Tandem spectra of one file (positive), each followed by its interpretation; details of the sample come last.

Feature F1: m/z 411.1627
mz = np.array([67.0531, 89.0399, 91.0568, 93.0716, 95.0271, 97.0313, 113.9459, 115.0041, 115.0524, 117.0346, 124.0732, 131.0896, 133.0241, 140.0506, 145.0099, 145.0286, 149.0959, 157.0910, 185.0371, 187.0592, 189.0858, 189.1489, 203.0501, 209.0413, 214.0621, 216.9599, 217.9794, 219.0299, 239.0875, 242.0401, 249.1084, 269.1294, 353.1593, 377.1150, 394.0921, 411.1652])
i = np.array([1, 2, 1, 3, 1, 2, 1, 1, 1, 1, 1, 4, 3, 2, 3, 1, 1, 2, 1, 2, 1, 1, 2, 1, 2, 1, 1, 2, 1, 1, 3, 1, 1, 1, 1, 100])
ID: Small ions: 115.0041 C4H3O4+, 93.0716 C7H9+, 89.0399 C7H5+. No formula scored well. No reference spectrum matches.

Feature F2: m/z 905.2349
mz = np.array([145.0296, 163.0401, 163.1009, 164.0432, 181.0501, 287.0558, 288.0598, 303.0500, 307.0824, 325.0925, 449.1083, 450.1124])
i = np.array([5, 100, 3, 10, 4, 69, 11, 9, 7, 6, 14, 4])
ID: Tentatively O=C(C=Cc1ccc(O)c(O)c1)OCC1OC(OC2C(Oc3c(-c4ccc(O)cc4)oc4cc(OC5OC(CO)C(O)C(O)C5O)cc(O)c4c3=O)OCC(O)C2O)C(O)C(O)C1O or a related isomer (C41H44O23, [M+H]+).
Possible structures for C41H44O23 [M+H]+ (probability): O=C(C=Cc1ccc(O)c(O)c1)OCC1OC(OC2C(Oc3c(-c4ccc(O)cc4)oc4cc(OC5OC(CO)C(O)C(O)C5O)cc(O)c4c3=O)OCC(O)C2O)C(O)C(O)C1O: 36% | not listed: 64%
Peak formulas, by exact mass: 449.1083 = C21H21O11+ | 325.0925 = C15H17O8+ | 307.0824 = C15H15O7+ | 303.0500 = C15H11O7+ | 287.0558 = C15H11O6+ | 181.0501 = C9H9O4+ | 163.0401 = C9H7O3+ | 145.0296 = C9H5O2+

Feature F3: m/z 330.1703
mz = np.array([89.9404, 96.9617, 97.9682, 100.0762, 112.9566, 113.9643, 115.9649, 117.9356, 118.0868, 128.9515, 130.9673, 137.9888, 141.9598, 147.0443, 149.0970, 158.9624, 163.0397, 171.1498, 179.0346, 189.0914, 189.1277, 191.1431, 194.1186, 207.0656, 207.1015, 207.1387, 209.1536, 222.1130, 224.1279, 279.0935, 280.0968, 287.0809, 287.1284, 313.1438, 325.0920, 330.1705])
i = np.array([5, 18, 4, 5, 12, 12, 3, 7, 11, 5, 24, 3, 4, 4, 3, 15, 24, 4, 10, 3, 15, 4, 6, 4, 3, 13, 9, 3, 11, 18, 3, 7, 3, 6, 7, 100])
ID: Tentative composition C19H24NO4+.

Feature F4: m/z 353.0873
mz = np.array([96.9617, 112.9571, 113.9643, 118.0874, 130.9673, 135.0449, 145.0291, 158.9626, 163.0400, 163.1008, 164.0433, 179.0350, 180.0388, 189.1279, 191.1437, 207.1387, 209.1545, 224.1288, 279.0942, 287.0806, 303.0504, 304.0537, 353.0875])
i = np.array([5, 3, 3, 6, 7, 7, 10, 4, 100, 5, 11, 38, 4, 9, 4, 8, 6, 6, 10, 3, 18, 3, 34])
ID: Likely formula C16H16O9 ([M+H]+, ion C16H17O9+).
Possible structures for C16H16O9 [M+H]+ (probability): O=C(C=Cc1ccc(O)c(O)c1)OC1CC(O)(C(=O)O)C2OC2C1O: 15% | O=C(C=Cc1ccc(O)c(O)c1)OC1=C(O)C(O)CC(O)(C(=O)O)C1: 4% | not listed: 81%
Peak formulas, by exact mass: 353.0875 = precursor | 303.0504 = C15H11O7+ (CH6O2 lost) | 179.0350 = C9H7O4+ (C7H10O5 lost) | 163.0400 = C9H7O3+ (C7H10O6 lost) | 145.0291 = C9H5O2+ | 135.0449 = C8H7O2+

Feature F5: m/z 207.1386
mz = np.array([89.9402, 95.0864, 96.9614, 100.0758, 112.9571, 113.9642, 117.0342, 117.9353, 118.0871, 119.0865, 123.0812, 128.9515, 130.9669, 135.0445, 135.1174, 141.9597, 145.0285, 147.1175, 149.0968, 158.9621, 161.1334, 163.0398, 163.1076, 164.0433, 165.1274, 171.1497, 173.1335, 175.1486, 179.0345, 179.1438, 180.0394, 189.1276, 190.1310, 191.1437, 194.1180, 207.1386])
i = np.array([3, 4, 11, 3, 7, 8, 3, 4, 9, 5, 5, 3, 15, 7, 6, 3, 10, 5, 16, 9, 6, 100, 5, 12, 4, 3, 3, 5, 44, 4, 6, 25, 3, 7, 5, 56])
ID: Tentative composition C13H19O2+. Some main peaks are unassigned, so the spectrum may be mixed.

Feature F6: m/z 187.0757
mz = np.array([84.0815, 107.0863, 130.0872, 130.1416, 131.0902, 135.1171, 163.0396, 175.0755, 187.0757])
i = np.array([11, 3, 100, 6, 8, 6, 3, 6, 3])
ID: Small ions: 84.0815 C5H10N+. No formula scored well. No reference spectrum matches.

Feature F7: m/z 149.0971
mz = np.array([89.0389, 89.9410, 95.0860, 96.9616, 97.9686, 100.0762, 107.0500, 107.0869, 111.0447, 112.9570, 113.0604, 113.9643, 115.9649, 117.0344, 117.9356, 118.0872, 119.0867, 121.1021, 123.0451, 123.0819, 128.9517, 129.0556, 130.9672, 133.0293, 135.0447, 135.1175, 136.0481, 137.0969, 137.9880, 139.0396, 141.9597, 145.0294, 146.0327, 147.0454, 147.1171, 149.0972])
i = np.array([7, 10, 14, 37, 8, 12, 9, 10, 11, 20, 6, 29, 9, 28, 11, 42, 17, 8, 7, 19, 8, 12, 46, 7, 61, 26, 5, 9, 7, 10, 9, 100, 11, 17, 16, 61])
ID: Tentative composition C10H13O+. Possibly formed in the source. Some main peaks are unassigned, so the spectrum may be mixed.

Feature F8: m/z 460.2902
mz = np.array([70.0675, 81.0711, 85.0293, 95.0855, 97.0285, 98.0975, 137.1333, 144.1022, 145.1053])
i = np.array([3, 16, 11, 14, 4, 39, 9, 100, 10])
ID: Small ions: 137.1333 C10H17+, 98.0975 C6H12N+, 95.0855 C7H11+, 85.0293 C4H5O2+, 81.0711 C6H9+. Tentative formulas, best first: C23H42NO8+ 0.48; C27H42NO3S+ 0.25. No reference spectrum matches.

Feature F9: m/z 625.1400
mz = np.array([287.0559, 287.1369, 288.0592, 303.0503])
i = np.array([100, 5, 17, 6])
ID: Tentatively Luteolin 7-glucuronide-3'-glucoside, O=C(O)C1OC(Oc2cc(O)c3c(=O)cc(-c4ccc(O)c(OC5OC(CO)C(O)C(O)C5O)c4)oc3c2)C(O)C(O)C1O or a related isomer (C27H28O17, [M+H]+). Class: Flavonoids.
Possible structures for C27H28O17 [M+H]+ (probability): Luteolin 7-glucuronide-3'-glucoside, O=C(O)C1OC(Oc2cc(O)c3c(=O)cc(-c4ccc(O)c(OC5OC(CO)C(O)C(O)C5O)c4)oc3c2)C(O)C(O)C1O: 9% | Luteolin 4'-glucoside 7-galacturonide, O=C(O)C1OC(Oc2cc(O)c3c(=O)cc(-c4ccc(OC5OC(CO)C(O)C(O)C5O)c(O)c4)oc3c2)C(O)C(O)C1O: 7% | not listed: 84%
Peak formulas, by exact mass: 303.0503 = C15H11O7+ | 287.0559 = C15H11O6+

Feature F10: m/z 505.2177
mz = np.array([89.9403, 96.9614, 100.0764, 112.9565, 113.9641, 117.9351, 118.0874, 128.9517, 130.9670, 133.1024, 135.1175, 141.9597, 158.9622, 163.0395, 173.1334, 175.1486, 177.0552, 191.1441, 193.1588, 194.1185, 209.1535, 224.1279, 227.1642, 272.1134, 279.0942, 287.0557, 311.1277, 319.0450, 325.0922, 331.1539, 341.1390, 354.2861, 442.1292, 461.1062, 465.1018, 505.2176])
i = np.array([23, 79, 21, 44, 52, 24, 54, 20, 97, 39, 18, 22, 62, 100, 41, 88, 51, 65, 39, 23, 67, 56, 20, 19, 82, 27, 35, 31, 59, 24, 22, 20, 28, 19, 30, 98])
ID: Small ions: 173.1334 C13H17+, 135.1175 C10H15+, 133.1024 C10H13+, 118.0874 C5H12NO2+. No formula scored well. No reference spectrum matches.

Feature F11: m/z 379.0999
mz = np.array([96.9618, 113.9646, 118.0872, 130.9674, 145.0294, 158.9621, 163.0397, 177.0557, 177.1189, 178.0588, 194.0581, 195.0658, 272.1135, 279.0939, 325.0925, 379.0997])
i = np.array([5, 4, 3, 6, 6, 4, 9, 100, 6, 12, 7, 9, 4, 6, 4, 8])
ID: Tentative composition C16H20NaO9+. Another ion of the same compound would help confirm this.
Peak formulas, by exact mass: 379.0997 = precursor | 195.0658 = C10H11O4+ (C6H9NaO5 lost) | 177.0557 = C10H9O3+ | 163.0397 = C9H7O3+ | 145.0294 = C9H5O2+

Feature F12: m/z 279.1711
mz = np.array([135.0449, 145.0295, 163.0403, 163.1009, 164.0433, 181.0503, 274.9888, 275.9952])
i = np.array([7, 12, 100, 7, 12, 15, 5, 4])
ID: Likely formula C15H22N2O3 ([M+H]+, ion C15H23N2O3+).
Possible structures for C15H22N2O3 [M+H]+ (probability): N-(6-aminohexyl)-3-(3,4-dihydroxyphenyl)prop-2-enamide, NCCCCCCNC(=O)C=Cc1ccc(O)c(O)c1: 29% | not listed: 71%
Peak formulas, by exact mass: 163.0403 = C9H7O3+ (C6H16N2 lost) | 145.0295 = C9H5O2+ (C6H18N2O lost) | 135.0449 = C8H7O2+ (C7H16N2O lost)

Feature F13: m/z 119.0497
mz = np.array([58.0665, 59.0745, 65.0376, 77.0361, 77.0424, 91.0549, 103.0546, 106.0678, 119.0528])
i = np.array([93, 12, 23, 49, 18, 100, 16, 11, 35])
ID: Ion formula C8H7O+; adduct and structure open. Possibly formed in the source.

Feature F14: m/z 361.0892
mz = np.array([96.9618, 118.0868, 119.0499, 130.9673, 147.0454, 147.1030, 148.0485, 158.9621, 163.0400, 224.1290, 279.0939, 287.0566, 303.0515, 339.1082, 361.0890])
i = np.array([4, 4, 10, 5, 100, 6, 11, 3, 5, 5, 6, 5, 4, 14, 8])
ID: Likely formula C16H18O8 ([M+Na]+, ion C16H18NaO8+).
Peak formulas, by exact mass: 361.0890 = precursor | 287.0566 = C15H11O6+ (CH7NaO2 lost) | 163.0400 = C9H7O3+ (C7H11NaO5 lost) | 147.0454 = C9H7O2+ | 119.0499 = C8H7O+

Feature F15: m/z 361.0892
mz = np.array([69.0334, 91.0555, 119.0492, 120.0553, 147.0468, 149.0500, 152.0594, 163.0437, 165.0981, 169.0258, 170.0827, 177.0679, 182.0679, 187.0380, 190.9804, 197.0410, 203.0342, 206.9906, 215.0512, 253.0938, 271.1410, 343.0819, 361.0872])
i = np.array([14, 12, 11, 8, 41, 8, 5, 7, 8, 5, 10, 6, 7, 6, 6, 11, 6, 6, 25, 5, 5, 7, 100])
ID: Mass differences fit H2O to 343.0819. Small ions: 91.0555 C7H7+. Commonly read as 91.0555 (benzyl or tropylium), though other structures fit. No formula scored well. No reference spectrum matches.

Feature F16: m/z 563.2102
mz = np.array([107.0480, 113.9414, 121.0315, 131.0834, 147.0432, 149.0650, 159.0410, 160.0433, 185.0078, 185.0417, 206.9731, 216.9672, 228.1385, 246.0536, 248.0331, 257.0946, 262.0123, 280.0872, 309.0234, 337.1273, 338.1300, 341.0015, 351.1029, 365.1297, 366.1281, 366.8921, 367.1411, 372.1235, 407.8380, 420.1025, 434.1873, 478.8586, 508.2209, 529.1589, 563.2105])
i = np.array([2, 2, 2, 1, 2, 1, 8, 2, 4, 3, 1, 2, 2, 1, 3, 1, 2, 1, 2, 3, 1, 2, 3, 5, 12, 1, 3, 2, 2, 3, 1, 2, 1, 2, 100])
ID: Tentative composition C26H36NaO12+.
